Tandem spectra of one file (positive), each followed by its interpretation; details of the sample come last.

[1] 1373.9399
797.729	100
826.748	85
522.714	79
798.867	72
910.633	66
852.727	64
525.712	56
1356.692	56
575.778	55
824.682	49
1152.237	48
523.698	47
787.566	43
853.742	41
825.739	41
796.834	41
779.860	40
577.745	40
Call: Best ion formula, uncertain: C75H139O17P2+. This ion alone may not settle the call. Much of the strong signal is not assigned to this ion. Retention time: 64.9 min.

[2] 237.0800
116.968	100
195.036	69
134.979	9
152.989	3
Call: Likely calcium adduct ion: CaC8H21O3S+. Retention time: 64.5 min.

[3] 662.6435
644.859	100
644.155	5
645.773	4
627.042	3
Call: Ion formula C43H84NO3+; adduct and structure open. A better scan would help confirm this. Much of the strong signal is not assigned to this ion. Retention time: 65.1 min.

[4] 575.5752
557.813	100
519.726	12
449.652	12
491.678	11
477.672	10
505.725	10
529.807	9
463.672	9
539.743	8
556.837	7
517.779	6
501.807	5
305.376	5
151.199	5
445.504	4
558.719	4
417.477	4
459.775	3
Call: Best ion formula, uncertain: C39H75O2+. This ion alone may not settle the call. Much of the strong signal is not assigned to this ion. Retention time: 64.5 min.

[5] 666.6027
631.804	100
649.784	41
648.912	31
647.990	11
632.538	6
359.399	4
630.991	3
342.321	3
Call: Ion formula C41H80NO5+; adduct and structure open. A better scan would help confirm this. Retention time: 64.7 min.

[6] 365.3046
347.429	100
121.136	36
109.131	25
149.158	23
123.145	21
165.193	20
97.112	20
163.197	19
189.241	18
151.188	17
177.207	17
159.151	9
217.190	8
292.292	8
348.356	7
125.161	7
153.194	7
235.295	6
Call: Ion formula C23H41O3+; adduct and structure open. A better scan would help confirm this. Much of the strong signal is not assigned to this ion. Retention time: 64.4 min.

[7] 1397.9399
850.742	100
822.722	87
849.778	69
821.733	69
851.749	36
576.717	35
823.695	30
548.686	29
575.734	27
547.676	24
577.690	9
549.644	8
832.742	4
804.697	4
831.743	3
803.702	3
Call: Best ion formula, uncertain: C75H138NaO17P2+. What was isolated is the M+2 isotope of that ion. Retention time: 65.0 min.

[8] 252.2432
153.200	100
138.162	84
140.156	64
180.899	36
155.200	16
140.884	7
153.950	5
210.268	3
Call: Ion formula C15H30N3+; adduct and structure open. A better scan would help confirm this. Much of the strong signal is not assigned to this ion. Retention time: 64.7 min.

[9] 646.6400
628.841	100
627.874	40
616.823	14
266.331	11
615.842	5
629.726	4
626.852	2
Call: Reads as inorganic or metal-containing ion. A better scan would help confirm this. Retention time: 65.2 min.

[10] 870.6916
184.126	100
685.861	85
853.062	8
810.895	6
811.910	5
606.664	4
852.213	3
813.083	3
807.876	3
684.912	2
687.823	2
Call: Likely formula C50H96NO8P ([M+H]+, ion C50H97NO8P+). A better scan would help confirm this. Retention time: 64.7 min.

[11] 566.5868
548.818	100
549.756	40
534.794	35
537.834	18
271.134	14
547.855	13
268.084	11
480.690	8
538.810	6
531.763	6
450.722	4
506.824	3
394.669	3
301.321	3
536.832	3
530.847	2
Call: Best ion formula, uncertain: C37H76NO2+. Retention time: 64.5 min.

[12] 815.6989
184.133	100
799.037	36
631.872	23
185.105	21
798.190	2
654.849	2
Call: Best ion formula, uncertain: C47H96N2O6P+. Retention time: 64.6 min.
Peak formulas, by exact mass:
m/z 184.133 C10H18NO2+
m/z 185.105 C5H18N2O3P+

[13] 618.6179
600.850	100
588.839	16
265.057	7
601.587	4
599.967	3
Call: Ion formula C41H80NO2+; adduct and structure open. A better scan would help confirm this. Much of the strong signal is not assigned to this ion. Retention time: 65.1 min.

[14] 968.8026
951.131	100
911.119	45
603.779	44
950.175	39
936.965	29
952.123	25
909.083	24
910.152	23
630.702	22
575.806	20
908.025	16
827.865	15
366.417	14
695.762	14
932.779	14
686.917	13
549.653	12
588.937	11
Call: Best ion formula, uncertain: C57H111NO8P+. A better scan would help confirm this. Much of the strong signal is not assigned to this ion. Retention time: 65.2 min.

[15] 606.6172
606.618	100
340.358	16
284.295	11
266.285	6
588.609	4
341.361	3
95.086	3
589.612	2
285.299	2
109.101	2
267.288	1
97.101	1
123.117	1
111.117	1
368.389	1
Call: A weak lead: Cer 40:0;O2, C40H81NO3, [M+H-H2O]+. Retention time: 65.0 min.
Peak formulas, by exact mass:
m/z 95.086 C7H11+
m/z 97.101 C7H13+
m/z 109.101 C8H13+
m/z 123.117 C9H15+
m/z 266.285 C18H36N+
m/z 284.295 C18H38NO+
m/z 340.358 C22H46NO+
m/z 588.609 C40H78NO+ loss of H2O
m/z 606.618 C40H80NO2+ (precursor)

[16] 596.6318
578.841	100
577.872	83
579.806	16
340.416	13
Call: Reads as inorganic or metal-containing ion. Retention time: 65.1 min.

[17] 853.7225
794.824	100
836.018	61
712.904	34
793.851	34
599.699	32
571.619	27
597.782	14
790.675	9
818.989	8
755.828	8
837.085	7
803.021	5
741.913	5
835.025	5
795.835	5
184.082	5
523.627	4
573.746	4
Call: Best ion formula, uncertain: C50H97N2O8+. This ion alone may not settle the call. Much of the strong signal is not assigned to this ion. Retention time: 65.2 min.

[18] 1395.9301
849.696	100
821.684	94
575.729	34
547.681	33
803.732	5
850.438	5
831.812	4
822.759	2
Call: Best ion formula, uncertain: C75H138NaO17P2+. A better scan would help confirm this. Much of the strong signal is not assigned to this ion. Retention time: 65.0 min.

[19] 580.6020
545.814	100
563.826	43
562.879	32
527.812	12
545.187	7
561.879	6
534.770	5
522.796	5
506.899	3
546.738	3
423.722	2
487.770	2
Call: Best ion formula, uncertain: C38H78NO2+. A better scan would help confirm this. Retention time: 64.8 min.

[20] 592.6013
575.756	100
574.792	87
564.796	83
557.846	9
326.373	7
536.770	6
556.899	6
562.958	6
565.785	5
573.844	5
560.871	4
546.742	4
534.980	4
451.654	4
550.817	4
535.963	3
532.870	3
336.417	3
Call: Ion formula C39H78NO2+; adduct and structure open. A better scan would help confirm this. Retention time: 64.9 min.

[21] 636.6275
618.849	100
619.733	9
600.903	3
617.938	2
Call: Best ion formula, uncertain: C41H82NO3+. Retention time: 65.2 min.

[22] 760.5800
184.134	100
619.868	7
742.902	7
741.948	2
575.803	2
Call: Likely the lipid PC 34:1 (C42H82NO8P, [M+H]+). A better scan would help confirm this. Retention time: 64.8 min.
Peak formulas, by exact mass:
m/z 184.134 C10H18NO2+

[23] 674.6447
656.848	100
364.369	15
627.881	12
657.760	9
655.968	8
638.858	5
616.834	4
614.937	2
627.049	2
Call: Ion formula C44H84NO3+; adduct and structure open. A better scan would help confirm this. Retention time: 64.6 min.

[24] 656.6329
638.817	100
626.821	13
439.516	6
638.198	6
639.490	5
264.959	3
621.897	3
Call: Best ion formula, uncertain: C44H82NO2+. A better scan would help confirm this. Much of the strong signal is not assigned to this ion. Retention time: 64.6 min.

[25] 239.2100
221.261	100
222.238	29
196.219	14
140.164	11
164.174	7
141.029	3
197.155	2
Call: Ion formula C14H27N2O+; adduct and structure open. A better scan would help confirm this. Much of the strong signal is not assigned to this ion. Retention time: 65.1 min.

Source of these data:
Sample origin: Homo sapiens
MS platform: LTQ Orbitrap Velos
Treatment: icMERS-CoV infection
Time: 36 h
Material: primary human airway epithelial cells
Method: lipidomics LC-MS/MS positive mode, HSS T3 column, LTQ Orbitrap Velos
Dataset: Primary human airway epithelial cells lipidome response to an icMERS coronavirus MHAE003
